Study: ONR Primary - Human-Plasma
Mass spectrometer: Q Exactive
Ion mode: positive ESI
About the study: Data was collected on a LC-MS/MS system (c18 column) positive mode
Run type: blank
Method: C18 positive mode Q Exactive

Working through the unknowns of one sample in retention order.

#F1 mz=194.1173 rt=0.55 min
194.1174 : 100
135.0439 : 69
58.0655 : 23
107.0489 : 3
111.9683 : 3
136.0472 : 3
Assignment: [M]+ of C11H16NO2; a weak lead is (4-carboxyphenyl)methyl-trimethylazanium, C[N+](C)(C)Cc1ccc(C(=O)O)cc1 or something close to it.
Assigned peaks: 194.1174 = C11H16NO2+ (precursor); 135.0439 = C8H7O2+; 107.0489 = C7H7O+; 58.0655 = C3H8N+
Chance of each structure for C11H16NO2 [M]+: (4-carboxyphenyl)methyl-trimethylazanium, C[N+](C)(C)Cc1ccc(C(=O)O)cc1, p=0.35; (3-carboxyphenyl)methyl-trimethylazanium, C[N+](C)(C)Cc1cccc(C(=O)O)c1, p=0.06; other, p=0.59

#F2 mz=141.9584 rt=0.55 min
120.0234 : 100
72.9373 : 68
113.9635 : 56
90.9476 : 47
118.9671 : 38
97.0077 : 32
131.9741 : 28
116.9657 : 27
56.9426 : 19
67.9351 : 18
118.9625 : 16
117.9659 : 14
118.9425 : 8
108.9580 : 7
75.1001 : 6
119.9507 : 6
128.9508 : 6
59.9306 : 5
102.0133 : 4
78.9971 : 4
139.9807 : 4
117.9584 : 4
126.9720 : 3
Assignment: Reads as inorganic or metal-containing ion.

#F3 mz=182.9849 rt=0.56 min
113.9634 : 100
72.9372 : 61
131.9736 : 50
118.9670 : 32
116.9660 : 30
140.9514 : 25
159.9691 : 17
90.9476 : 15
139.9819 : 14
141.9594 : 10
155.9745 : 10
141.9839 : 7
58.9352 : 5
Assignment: Reads as inorganic or metal-containing ion.

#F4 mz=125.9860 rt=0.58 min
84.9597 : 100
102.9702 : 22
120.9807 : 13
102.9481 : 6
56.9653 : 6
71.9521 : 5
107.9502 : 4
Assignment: Likely calcium adduct ion: CaC3H4NO2+.

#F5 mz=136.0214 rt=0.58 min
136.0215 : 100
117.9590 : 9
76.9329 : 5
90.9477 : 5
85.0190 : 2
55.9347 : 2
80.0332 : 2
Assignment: Reads as inorganic or metal-containing ion.

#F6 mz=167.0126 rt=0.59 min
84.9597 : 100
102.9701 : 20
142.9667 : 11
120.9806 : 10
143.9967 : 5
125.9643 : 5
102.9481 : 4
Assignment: Reads as inorganic or metal-containing ion.

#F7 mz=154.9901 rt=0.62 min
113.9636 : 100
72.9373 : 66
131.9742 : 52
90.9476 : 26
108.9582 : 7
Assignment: Reads as inorganic or metal-containing ion.

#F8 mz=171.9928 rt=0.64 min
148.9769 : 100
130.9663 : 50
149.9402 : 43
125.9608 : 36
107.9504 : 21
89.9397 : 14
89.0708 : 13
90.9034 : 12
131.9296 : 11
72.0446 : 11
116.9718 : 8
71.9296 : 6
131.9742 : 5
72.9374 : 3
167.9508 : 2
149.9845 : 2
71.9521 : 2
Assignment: Reads as inorganic or metal-containing ion.

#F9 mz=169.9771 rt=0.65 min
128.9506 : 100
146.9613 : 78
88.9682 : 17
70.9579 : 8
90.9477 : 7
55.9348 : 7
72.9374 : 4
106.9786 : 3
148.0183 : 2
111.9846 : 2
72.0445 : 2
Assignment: Reads as inorganic or metal-containing ion.

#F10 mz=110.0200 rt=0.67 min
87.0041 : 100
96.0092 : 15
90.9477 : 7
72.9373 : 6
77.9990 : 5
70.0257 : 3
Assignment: Likely magnesium adduct ion: MgC2H4N3O+.

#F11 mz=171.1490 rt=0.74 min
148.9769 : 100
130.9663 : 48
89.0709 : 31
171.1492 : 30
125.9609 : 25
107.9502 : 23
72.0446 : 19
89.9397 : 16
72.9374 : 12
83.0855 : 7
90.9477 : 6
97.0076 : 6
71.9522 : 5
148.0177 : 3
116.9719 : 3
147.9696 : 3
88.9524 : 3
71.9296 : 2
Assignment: Ion formula probably C9H19N2O+. Much of the strong signal is not assigned to this ion.

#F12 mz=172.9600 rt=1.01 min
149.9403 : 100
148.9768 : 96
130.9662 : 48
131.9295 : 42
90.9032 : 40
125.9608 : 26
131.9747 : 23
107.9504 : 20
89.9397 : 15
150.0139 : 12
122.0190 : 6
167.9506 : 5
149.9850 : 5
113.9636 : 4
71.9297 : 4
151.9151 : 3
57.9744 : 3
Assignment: Reads as inorganic or metal-containing ion.

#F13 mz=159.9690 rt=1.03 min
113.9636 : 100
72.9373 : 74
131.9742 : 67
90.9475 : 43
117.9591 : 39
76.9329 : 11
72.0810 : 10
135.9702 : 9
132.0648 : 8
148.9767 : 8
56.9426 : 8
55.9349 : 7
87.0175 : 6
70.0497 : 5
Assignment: Reads as inorganic or metal-containing ion.

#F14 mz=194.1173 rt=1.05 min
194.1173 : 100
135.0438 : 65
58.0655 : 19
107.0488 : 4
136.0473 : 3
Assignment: [M]+ of C11H16NO2; a weak lead is (4-carboxyphenyl)methyl-trimethylazanium, C[N+](C)(C)Cc1ccc(C(=O)O)cc1 or something close to it.
Assigned peaks: 194.1173 = C11H16NO2+ (precursor); 135.0438 = C8H7O2+; 107.0488 = C7H7O+; 58.0655 = C3H8N+
Chance of each structure for C11H16NO2 [M]+: (4-carboxyphenyl)methyl-trimethylazanium, C[N+](C)(C)Cc1ccc(C(=O)O)cc1, p=0.35; (3-carboxyphenyl)methyl-trimethylazanium, C[N+](C)(C)Cc1cccc(C(=O)O)c1, p=0.06; other, p=0.59

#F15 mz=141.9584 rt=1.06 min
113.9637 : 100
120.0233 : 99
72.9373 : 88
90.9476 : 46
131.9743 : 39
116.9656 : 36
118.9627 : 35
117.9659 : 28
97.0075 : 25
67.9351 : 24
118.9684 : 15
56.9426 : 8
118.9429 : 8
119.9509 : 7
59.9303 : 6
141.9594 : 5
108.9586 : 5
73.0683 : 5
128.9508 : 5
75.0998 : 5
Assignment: Reads as inorganic or metal-containing ion.

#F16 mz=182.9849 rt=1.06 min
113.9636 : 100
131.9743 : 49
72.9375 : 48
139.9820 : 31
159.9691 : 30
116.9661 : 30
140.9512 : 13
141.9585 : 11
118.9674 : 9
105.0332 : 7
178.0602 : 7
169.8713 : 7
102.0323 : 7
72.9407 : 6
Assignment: Reads as inorganic or metal-containing ion.

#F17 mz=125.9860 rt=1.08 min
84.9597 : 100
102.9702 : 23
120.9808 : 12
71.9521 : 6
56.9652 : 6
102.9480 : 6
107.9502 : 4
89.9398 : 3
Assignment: Likely calcium adduct ion: CaC3H4NO2+.

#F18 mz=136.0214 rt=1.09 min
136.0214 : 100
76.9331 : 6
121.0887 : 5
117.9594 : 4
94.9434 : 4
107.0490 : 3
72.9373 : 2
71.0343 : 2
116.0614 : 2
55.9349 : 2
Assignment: Reads as inorganic or metal-containing ion. A better scan would help confirm this.

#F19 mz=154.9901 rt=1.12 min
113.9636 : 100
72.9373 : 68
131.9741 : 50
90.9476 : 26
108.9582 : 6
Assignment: Reads as inorganic or metal-containing ion.
